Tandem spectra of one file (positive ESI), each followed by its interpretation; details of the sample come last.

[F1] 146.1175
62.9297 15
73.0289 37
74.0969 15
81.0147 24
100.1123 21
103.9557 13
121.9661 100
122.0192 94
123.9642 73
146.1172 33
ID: Best ion formula, uncertain: C7H16NO2+. Some main peaks are unassigned, so the spectrum may be mixed. It comes off at 2318 s.

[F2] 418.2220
57.0706 9 C4H9+
69.0340 11 C4H5O+
71.0860 21 C5H11+
85.1015 9 C6H13+
105.0700 100 C8H9+
106.0734 8
119.0491 13 C8H7O+
121.0647 39 C8H9O+
129.0546 9 C6H9O3+
149.0227 14 C8H5O3+
ID: Best ion formula, uncertain: C23H32NO6+. It comes off at 2317 s.

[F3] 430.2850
212.1177 67 C13H14N3+
213.1211 10
219.1738 100 C15H23O+
220.1772 17
430.2845 5 C28H36N3O+ precursor
ID: Best ion formula, uncertain: C28H36N3O+. It comes off at 2318 s.
Ranked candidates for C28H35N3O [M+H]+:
13% CC(C)(C)c1cc(CNC(=Nc2ccccc2)Nc2ccccc2)cc(C(C)(C)C)c1O (in silico)
87% something else

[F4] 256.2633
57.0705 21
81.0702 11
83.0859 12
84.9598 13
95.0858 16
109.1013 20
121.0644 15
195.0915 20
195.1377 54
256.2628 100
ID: Best ion formula, uncertain: C16H34NO+. Another ion of the same compound would help confirm this. It comes off at 2318 s.

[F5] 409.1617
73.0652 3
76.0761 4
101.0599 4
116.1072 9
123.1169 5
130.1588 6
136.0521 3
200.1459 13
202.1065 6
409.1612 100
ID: Composition C22H26NaO6+; not identified further. Another ion of the same compound would help confirm this. It comes off at 2316 s.

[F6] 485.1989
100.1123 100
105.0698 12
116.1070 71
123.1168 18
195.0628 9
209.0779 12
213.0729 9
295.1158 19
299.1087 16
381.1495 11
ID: Composition C21H34NaO11+; not identified further. This scan alone may not settle the call. Some main peaks are unassigned, so the spectrum may be mixed. It comes off at 2316 s.

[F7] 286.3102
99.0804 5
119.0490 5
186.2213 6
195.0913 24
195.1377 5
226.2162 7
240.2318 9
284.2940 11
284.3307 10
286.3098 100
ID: Not annotated. It comes off at 2317 s.

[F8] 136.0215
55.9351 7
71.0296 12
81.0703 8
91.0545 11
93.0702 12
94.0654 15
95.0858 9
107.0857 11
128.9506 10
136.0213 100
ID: Best ion formula, uncertain: C7H6NS+. This spectrum alone may not be enough to confirm it. It comes off at 2316 s.

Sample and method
Species: Nelumbo nucifera
Instrument: Q Exactive
Study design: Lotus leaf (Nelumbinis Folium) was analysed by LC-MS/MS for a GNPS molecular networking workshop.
Method: Q Exactive
Material: leaf
Title: Workshop molecular network
Repository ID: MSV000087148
